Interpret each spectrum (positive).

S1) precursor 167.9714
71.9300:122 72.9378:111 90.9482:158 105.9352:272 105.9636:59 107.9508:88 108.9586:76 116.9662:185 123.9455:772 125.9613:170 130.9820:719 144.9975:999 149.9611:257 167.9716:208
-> Likely inorganic or metal-containing ion. Retention time: 1.6 min.

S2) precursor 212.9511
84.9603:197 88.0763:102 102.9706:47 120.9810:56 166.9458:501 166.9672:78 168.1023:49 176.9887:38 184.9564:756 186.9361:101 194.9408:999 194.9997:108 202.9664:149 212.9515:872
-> Likely inorganic or metal-containing ion. Retention time: 1.7 min.

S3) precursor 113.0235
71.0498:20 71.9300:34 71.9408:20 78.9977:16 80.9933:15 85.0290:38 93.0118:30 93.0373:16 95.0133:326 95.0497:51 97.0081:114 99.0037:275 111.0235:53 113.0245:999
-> Likely formula C5H4O3 ([M+H]+, ion C5H5O3+). Retention time: 1.6 min.

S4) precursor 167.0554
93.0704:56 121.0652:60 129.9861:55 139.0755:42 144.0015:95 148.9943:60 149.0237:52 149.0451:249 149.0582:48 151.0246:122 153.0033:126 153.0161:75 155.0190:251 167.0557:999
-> Neutral losses: H2O to 149.0451. Formula: undetermined. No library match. Retention time: 1.6 min.

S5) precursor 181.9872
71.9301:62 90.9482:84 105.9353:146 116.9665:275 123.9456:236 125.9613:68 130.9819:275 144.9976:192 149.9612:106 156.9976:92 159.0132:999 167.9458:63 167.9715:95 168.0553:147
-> Likely inorganic or metal-containing ion. Retention time: 1.6 min.

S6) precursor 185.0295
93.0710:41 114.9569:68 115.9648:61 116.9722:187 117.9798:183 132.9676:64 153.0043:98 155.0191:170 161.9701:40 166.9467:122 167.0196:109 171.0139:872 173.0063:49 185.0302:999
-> Neutral losses: H2O to 167.0196, CH2O to 155.0191, CH4O to 153.0043. Formula: undetermined. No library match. Retention time: 1.6 min.

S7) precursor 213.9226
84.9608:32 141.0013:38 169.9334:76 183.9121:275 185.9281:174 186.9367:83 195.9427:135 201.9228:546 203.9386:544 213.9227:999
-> Likely inorganic or metal-containing ion. Retention time: 1.8 min.

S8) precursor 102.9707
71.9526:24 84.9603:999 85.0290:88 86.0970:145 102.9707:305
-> Neutral losses: H2O to 84.9603. Formula: undetermined. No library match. Retention time: 1.6 min.

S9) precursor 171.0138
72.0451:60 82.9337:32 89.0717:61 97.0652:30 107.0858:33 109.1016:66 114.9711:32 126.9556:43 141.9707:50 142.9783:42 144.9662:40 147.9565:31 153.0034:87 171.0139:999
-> Neutral losses: H2O to 153.0034. Formula: undetermined. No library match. Retention time: 1.7 min.

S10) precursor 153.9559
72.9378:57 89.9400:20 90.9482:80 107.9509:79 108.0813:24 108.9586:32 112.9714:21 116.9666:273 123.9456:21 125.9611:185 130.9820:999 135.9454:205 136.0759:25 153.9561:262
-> Likely inorganic or metal-containing ion. Retention time: 1.7 min.

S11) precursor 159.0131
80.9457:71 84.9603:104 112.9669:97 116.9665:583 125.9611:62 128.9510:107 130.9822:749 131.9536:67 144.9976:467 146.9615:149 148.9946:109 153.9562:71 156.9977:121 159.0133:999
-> Likely inorganic or metal-containing ion. Retention time: 1.6 min.

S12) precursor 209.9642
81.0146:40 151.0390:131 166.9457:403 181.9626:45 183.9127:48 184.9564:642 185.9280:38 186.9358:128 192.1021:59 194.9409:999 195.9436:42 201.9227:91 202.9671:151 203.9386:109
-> Likely inorganic or metal-containing ion. Retention time: 1.7 min.

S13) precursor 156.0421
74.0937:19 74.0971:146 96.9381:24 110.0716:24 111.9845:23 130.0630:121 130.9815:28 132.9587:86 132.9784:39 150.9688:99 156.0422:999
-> Formula: undetermined. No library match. Retention time: 1.6 min.

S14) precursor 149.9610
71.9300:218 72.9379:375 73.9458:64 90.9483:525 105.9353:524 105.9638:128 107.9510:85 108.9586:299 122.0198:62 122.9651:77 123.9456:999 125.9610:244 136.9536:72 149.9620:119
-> Likely inorganic or metal-containing ion. Retention time: 1.8 min.

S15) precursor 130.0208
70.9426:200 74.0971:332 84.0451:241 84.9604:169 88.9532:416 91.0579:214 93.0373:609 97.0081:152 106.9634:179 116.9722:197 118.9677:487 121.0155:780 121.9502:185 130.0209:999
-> Formula: undetermined. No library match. Retention time: 1.6 min.

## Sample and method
Instrument: Q Exactive
Run type: blank
Data set: Comparative genomics metabolomics analysis of Streptomyces species
Tags: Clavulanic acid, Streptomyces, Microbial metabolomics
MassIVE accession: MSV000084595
